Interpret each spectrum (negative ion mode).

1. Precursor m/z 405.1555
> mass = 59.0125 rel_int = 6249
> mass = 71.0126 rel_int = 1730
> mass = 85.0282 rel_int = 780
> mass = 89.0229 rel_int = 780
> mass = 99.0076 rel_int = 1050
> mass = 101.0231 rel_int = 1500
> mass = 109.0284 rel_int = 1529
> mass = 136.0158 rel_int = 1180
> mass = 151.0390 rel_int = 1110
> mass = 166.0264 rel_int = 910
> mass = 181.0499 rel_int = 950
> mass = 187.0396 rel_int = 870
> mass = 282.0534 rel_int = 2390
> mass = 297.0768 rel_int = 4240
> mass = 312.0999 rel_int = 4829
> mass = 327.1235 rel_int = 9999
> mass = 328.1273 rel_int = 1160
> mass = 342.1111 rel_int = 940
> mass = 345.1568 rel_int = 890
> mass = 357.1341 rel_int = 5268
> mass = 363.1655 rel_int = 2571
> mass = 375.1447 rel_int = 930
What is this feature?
C21H25O8-; most likely C21H26O8 as [M-H]-. No structure assigned. Collision energy 27.5.

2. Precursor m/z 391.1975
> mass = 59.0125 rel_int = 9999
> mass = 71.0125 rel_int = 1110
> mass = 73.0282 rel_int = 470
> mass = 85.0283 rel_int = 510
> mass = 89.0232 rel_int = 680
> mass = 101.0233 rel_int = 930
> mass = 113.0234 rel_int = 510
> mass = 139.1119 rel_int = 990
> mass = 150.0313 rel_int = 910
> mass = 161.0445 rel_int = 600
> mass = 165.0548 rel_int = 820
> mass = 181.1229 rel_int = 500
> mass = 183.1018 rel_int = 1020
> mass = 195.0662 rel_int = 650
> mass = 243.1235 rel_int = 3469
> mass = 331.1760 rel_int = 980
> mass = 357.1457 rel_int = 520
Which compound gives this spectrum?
Best ion formula, uncertain: C18H31O9-. The call may need more than this one scan. Collision energy 27.5.

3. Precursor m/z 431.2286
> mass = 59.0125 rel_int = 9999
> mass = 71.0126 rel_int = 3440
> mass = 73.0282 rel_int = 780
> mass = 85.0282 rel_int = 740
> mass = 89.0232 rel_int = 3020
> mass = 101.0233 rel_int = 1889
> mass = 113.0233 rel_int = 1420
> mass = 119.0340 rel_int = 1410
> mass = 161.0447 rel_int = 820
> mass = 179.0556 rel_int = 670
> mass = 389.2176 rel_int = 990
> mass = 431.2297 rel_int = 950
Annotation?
Best ion formula, uncertain: C21H35O9-. The call may need more than this one scan. Collision energy 27.5.

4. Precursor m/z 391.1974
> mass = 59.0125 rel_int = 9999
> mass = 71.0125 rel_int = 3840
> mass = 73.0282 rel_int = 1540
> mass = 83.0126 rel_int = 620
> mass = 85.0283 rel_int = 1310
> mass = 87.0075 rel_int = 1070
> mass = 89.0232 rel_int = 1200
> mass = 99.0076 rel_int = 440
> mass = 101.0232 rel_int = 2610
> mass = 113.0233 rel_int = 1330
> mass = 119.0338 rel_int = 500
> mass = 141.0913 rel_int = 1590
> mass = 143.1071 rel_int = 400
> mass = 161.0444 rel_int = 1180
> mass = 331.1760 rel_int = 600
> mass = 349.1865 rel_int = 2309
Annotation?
Best ion formula, uncertain: C18H31O9-. The call may need more than this one scan. Collision energy 27.5.

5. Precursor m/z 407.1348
> mass = 89.0232 rel_int = 1889
> mass = 131.0340 rel_int = 570
> mass = 149.0446 rel_int = 9999
> mass = 172.0525 rel_int = 430
> mass = 187.0757 rel_int = 4050 annotation = C12H11O2-
> mass = 202.0631 rel_int = 910
> mass = 213.0913 rel_int = 740
> mass = 215.0708 rel_int = 720 annotation = C13H11O3- (C7H12O6 lost)
> mass = 231.1022 rel_int = 3501 annotation = C14H15O3- (C6H8O6 lost)
> mass = 257.0818 rel_int = 2270 annotation = C15H13O4- (C5H10O5 lost)
> mass = 275.0926 rel_int = 3479 annotation = C15H15O5- (C5H8O4 lost)
> mass = 407.1354 rel_int = 450 annotation = precursor
Which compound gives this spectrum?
C20H23O9-; most likely C20H24O9 as [M-H]-. No structure assigned. Collision energy 27.5.

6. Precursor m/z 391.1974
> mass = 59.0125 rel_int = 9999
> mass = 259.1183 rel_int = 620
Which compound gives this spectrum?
Best ion formula, uncertain: C18H31O9-. The call may need more than this one scan. Collision energy 27.5.

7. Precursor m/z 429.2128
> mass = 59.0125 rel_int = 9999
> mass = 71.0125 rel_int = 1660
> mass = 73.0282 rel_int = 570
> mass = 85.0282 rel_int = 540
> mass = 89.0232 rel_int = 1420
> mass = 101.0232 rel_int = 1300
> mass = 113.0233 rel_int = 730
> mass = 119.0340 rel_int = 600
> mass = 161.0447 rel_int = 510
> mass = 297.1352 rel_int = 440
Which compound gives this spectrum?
Best ion formula, uncertain: C21H33O9-. The call may need more than this one scan. Collision energy 27.5.

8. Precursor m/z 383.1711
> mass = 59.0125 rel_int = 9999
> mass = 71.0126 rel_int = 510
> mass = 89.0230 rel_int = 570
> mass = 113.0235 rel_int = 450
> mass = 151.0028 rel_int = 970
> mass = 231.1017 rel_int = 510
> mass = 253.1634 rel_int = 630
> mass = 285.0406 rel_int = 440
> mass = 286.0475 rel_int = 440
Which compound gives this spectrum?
Composition C19H27O8-; not identified further. Collision energy 27.5.

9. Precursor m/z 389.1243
> mass = 59.0125 rel_int = 830
> mass = 89.0232 rel_int = 600
> mass = 149.0446 rel_int = 980
> mass = 171.0446 rel_int = 400 annotation = C11H7O2-
> mass = 213.0915 rel_int = 3469 annotation = C14H13O2- (C6H8O6 lost)
> mass = 231.1022 rel_int = 3830 annotation = C14H15O3- (C6H6O5 lost)
> mass = 257.0817 rel_int = 9999 annotation = C15H13O4- (C5H8O4 lost)
> mass = 258.0851 rel_int = 1030
> mass = 367.0995 rel_int = 540
Annotation?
C20H21O8-; most likely C20H22O8 as [M-H]-. No structure assigned. Collision energy 27.5.

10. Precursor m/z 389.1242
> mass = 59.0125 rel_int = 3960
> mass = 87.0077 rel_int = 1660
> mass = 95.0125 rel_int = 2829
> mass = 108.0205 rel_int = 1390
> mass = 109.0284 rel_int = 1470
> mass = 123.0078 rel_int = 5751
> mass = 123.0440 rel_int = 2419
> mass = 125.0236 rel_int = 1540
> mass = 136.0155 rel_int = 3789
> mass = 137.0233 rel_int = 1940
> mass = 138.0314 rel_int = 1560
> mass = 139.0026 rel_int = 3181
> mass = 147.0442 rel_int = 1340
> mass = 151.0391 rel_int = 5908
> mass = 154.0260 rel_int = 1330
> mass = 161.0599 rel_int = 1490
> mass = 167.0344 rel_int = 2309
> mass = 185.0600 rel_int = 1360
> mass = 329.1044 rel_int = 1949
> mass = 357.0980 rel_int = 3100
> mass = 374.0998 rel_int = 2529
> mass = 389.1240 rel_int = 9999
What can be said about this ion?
Composition C20H21O8-; not identified further. Collision energy 27.5.

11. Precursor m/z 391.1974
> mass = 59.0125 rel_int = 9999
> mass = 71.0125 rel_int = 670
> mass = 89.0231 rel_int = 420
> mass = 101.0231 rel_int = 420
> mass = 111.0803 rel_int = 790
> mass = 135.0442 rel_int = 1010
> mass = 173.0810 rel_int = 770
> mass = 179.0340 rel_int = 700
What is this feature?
Best ion formula, uncertain: C18H31O9-. The call may need more than this one scan. Collision energy 27.5.

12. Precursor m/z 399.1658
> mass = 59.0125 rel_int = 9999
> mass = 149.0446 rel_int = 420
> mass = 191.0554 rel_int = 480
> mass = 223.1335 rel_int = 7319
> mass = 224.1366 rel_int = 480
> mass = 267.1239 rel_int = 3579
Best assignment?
Precursor loses C5H8O4 to 267.1239, C6H8O6 to 223.1335. Formula: undetermined. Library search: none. Collision energy 27.5.

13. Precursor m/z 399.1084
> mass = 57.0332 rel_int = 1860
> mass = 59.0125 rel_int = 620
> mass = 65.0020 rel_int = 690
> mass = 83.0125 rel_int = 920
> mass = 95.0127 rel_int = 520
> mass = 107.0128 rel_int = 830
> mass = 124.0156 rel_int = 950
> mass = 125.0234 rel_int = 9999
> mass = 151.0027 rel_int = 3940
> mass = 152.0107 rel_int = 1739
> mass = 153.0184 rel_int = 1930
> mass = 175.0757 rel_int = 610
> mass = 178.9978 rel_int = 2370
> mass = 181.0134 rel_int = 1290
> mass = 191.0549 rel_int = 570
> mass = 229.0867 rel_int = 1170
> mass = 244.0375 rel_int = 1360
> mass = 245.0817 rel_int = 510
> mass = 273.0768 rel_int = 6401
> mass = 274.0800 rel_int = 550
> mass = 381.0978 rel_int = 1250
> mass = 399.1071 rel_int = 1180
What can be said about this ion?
Composition C21H19O8-; not identified further. Collision energy 27.5.

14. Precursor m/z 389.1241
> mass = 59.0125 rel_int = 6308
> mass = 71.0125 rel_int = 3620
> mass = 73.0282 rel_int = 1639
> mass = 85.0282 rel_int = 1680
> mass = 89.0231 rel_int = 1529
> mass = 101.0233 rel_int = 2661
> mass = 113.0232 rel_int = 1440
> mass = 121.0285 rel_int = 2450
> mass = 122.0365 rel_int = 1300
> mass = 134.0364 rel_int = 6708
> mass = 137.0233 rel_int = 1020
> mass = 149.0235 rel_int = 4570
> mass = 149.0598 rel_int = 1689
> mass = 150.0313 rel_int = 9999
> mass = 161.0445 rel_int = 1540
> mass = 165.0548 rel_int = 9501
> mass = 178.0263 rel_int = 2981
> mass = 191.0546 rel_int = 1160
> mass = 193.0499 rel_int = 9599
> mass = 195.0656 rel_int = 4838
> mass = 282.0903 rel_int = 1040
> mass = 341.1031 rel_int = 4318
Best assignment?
Fragments with one fitting formula: 150.0313 C6H4N3O2-, 122.0365 C5H4N3O-. Formula: undetermined. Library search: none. Collision energy 27.5.

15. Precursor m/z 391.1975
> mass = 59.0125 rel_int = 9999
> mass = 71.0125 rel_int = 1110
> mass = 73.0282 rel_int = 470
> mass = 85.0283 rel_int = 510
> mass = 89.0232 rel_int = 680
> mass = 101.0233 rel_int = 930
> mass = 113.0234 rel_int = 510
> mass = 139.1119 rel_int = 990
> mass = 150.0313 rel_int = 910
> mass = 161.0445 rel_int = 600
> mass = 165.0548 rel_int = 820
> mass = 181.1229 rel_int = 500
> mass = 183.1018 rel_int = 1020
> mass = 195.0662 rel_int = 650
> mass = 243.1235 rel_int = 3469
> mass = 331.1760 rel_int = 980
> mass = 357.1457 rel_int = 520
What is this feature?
Best ion formula, uncertain: C18H31O9-. The call may need more than this one scan. Collision energy 27.5.

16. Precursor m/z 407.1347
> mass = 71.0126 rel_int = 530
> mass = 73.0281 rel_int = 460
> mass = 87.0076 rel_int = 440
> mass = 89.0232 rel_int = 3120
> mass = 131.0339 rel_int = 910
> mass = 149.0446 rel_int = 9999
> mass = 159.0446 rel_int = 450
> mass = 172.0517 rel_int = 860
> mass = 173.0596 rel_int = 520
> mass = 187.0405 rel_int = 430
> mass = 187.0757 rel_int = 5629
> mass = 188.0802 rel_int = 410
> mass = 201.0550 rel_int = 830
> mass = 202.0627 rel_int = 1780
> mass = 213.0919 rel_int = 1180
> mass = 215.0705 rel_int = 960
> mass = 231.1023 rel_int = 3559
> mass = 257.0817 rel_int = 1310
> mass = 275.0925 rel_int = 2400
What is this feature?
C20H23O9-; most likely C20H24O9 as [M-H]-. No structure assigned. Collision energy 27.5.

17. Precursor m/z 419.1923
> mass = 59.0125 rel_int = 8061
> mass = 209.1179 rel_int = 560 annotation = C12H17O3-
> mass = 225.1492 rel_int = 410 annotation = C13H21O3- (C6H10O7 lost)
> mass = 227.1284 rel_int = 3520 annotation = C12H19O4- (C7H12O6 lost)
> mass = 269.1393 rel_int = 790 annotation = C14H21O5- (C5H10O5 lost)
> mass = 287.1503 rel_int = 9999 annotation = C14H23O6- (C5H8O4 lost)
> mass = 287.1851 rel_int = 910
> mass = 288.1537 rel_int = 860
> mass = 419.1910 rel_int = 2149 annotation = precursor
What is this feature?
Best ion formula, uncertain: C19H31O10-. The call may need more than this one scan. Collision energy 27.5.

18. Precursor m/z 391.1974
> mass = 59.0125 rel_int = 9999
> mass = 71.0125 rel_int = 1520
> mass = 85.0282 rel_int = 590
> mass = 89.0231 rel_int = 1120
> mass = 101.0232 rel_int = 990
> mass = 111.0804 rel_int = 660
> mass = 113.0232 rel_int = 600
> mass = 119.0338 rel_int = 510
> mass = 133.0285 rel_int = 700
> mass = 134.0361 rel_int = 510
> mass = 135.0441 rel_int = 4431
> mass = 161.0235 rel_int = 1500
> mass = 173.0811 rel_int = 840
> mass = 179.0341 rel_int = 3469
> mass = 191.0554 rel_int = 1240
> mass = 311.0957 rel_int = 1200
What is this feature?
Best ion formula, uncertain: C18H31O9-. The call may need more than this one scan. Collision energy 27.5.

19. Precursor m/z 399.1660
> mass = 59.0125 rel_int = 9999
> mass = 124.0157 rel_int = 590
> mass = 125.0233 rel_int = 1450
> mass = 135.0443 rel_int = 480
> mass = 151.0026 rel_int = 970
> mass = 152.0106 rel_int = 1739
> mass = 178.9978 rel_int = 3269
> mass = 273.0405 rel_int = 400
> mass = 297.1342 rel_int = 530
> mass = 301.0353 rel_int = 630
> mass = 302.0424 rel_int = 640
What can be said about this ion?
Composition C19H27O9-; not identified further. Collision energy 27.5.

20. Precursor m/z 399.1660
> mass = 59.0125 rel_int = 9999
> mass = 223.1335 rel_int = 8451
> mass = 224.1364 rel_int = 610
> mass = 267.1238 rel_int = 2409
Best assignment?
Precursor loses C5H8O4 to 267.1238, C6H8O6 to 223.1335. Formula: undetermined. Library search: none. Collision energy 27.5.

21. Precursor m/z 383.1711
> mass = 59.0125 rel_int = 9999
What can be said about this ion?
C19H27O8-; most likely C19H28O8 as [M-H]-. No structure assigned. Collision energy 27.5.

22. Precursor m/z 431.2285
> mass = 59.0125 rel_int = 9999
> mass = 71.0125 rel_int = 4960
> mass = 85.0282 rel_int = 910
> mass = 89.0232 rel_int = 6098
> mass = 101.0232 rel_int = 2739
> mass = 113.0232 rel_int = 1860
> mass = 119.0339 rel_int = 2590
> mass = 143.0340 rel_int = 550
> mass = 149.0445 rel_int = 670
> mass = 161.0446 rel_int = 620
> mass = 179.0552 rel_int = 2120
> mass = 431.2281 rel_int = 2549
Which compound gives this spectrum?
Best ion formula, uncertain: C21H35O9-. The call may need more than this one scan. Collision energy 27.5.

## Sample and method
Source given for the study: Liriodendron chinense
Acquired on: Q Exactive
Project: Reference metabolome of Liriodendron chinense, several tissues, redundant spectra removed
